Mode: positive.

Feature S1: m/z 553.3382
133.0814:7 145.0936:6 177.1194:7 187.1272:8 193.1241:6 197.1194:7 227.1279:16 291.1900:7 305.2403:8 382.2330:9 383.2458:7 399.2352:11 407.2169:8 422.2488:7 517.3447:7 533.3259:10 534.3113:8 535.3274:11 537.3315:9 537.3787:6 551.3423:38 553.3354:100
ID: Neutral losses: H2O to 535.3274. Observed at 336 s.

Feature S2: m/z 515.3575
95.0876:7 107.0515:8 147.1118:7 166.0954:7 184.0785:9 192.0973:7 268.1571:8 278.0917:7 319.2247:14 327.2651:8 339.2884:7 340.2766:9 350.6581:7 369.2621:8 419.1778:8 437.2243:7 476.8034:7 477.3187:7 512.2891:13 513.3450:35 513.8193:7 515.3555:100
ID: Tentative composition C28H51O8+. A better scan would help confirm this. Observed at 332 s.

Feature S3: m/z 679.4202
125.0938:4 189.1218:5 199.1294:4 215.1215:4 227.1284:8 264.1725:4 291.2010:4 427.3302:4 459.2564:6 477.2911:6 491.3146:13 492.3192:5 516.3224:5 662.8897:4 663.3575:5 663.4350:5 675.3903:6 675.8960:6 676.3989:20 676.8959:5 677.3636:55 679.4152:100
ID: Tentative composition C39H60NaO8+. A better scan would help confirm this. Observed at 336 s.

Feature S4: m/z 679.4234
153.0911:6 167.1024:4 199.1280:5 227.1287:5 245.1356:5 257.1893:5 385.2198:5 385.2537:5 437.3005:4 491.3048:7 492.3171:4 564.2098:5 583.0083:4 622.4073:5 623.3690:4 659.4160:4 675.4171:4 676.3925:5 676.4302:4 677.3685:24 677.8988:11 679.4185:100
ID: Neutral losses: HF to 659.4160. Fragments with one fitting formula: 153.0911 C9H13O2+. Observed at 335 s.

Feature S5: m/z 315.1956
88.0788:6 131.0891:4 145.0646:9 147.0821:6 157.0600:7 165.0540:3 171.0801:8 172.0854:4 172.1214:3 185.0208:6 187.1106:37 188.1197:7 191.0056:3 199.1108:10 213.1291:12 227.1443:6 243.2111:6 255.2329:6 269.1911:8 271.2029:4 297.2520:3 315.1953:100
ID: The ion is C20H27O3+. Observed at 330 s.

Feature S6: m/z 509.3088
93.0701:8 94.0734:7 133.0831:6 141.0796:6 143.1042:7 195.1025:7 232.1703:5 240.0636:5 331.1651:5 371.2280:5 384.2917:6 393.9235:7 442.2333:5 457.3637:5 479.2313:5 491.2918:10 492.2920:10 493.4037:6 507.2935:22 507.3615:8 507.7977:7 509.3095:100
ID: Tentative composition C26H46NaO8+. Observed at 333 s.

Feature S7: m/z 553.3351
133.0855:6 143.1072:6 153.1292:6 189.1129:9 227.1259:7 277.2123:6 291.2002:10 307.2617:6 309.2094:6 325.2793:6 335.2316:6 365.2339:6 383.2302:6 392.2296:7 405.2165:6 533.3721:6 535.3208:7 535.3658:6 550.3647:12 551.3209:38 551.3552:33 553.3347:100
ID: Fragments with one fitting formula: 143.1072 C8H15O2+, 133.0855 C6H13O3+. Often a marker: 133.0855 (polyethylene glycol unit); isomers are possible. Observed at 333 s.

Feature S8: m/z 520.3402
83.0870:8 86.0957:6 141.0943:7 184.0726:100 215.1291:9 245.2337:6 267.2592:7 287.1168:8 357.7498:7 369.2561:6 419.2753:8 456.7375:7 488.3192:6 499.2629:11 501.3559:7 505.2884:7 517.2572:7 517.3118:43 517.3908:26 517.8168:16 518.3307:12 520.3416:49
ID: A weak lead: LPC 18:2, C26H50NO7P, [M+H]+. Observed at 341 s.

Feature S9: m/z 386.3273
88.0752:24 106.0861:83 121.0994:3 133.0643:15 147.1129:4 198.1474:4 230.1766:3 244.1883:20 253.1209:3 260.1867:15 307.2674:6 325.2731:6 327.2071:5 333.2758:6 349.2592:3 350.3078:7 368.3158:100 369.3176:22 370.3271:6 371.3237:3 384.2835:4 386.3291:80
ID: Neutral losses: H2O to 368.3158. Tentative formulas, best first: C22H44NO4+ (score 0.96, explains 44%). Top candidate: [M+H]+ of C22H43NO4. Assuming C22H44NO4+: main product ions: 368.3158 C22H42NO3+, 325.2731 C20H37O3+, 133.0643 C9H9O+, 106.0861 C4H12NO2+, 88.0752 C4H10NO+. Observed at 343 s.

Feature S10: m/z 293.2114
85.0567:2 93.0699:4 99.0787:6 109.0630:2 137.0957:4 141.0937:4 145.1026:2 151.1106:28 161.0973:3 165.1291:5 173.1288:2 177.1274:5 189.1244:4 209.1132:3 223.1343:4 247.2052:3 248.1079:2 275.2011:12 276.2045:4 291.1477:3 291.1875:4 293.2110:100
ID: The ion is C18H29O3+. Observed at 328 s.

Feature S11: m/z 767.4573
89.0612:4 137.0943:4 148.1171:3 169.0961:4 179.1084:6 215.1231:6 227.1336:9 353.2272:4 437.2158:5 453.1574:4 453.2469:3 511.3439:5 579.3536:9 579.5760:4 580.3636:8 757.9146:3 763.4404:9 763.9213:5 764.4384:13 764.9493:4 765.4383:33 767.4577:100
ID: No confident match or formula. Observed at 330 s.

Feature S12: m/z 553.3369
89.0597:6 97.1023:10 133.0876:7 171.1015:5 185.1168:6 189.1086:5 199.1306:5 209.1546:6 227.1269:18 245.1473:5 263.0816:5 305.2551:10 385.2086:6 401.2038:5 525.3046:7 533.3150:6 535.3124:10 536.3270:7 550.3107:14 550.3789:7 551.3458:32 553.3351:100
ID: Tentative composition C30H49O9+. This ion alone may not settle the call. Observed at 335 s.

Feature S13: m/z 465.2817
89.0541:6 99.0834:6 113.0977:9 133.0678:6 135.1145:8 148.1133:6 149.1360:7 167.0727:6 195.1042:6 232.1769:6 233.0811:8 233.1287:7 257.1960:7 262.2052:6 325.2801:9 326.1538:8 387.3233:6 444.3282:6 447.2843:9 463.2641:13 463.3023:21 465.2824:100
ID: Unassigned. Observed at 331 s.

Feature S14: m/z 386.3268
88.0758:22[C4H10NO+] 89.0818:4 106.0849:63 107.0883:8 109.1050:4 119.0870:6 133.0645:14[C9H9O+] 150.0895:4 172.0932:3 244.1980:8 245.0762:4 260.1826:10 263.0806:6 283.2115:3 325.2640:3 345.2044:5 350.3093:6 367.2951:4 368.3161:100[C22H42NO3+ (loss of H2O)] 369.3207:14 384.2578:3 386.3243:87[C22H44NO4+ precursor]
ID: The ion is C22H44NO4+. A better scan would help confirm this. Observed at 342 s.

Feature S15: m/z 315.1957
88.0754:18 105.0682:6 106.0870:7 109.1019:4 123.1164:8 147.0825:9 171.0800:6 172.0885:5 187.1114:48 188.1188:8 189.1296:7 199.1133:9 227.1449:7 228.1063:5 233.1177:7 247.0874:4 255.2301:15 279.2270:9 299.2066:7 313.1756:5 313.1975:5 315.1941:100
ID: Likely formula C20H26O3 ([M+H]+, ion C20H27O3+). Observed at 331 s.

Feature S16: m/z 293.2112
81.0374:2 99.0796:3[C6H11O+] 109.1000:2 110.1081:2 135.0787:2 145.0986:3 151.1123:39[C10H15O+] 152.1140:4 154.0642:2 177.1280:5[C12H17O+] 179.1096:3 181.0925:2 205.1741:2 223.1262:4 251.1994:2 257.1870:2 272.1509:2 274.1627:2 275.2050:8 277.2143:5 291.1958:5 293.2108:100[C18H29O3+ precursor]
ID: Likely formula C18H28O3 ([M+H]+, ion C18H29O3+). Observed at 328 s.
Candidates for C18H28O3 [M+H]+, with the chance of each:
  Mueggelone, CCC=CCC1OC1C=CC1CCCCCCCC(=O)O1 (19%)
  12,13(S)-EOTrE, CCC=CCC1OC1=CC=CCCCCCCCC(=O)O (15%)
  something else (66%)

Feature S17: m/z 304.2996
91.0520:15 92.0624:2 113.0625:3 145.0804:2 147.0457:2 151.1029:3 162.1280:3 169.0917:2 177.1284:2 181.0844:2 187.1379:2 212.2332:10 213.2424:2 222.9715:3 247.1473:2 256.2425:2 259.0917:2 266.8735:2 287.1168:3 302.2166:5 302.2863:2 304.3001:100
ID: Tentative composition C21H38N+. Observed at 341 s.

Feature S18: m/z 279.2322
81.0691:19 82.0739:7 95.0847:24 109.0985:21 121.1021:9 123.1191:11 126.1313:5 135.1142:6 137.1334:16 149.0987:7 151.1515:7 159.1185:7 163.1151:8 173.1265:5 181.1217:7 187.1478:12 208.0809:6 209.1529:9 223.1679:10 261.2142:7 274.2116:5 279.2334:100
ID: The ion is C18H31O2+. Observed at 344 s.

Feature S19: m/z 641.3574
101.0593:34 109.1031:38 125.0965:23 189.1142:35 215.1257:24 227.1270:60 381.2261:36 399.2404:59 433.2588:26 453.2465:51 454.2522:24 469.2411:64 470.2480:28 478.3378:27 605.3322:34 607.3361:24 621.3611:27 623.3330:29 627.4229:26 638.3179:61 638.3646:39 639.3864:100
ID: Fragments with one fitting formula: 125.0965 C8H13O+, 101.0593 C5H9O2+. Observed at 335 s.

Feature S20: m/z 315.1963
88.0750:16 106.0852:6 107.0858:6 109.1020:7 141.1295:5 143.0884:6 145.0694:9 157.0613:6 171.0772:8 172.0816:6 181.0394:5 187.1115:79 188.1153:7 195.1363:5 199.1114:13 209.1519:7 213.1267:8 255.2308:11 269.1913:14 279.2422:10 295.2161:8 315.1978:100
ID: Neutral losses: CH2O2 to 269.1913. Fragments with one fitting formula: 107.0858 C8H11+. Observed at 329 s.

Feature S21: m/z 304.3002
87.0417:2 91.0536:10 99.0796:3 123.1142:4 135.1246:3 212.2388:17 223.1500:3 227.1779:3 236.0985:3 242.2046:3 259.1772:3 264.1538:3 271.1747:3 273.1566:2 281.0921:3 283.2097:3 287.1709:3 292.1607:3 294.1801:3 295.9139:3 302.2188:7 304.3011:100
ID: Tentative composition C21H38N+. Observed at 340 s.

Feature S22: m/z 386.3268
88.0758:19[C4H10NO+] 89.0820:12 106.0865:100[C4H12NO2+] 111.0775:8 132.0630:6 199.1389:8 240.1452:6 244.1961:9 249.1567:6 260.1840:11 262.1343:5 281.2121:5 285.1564:5 296.6730:5 307.1573:5 325.2750:6 330.1607:5 368.3140:80 369.3248:24 375.1865:5 376.1471:6 386.3265:87[C22H44NO4+ precursor]
ID: The ion is C22H44NO4+. A better scan would help confirm this. Observed at 341 s.
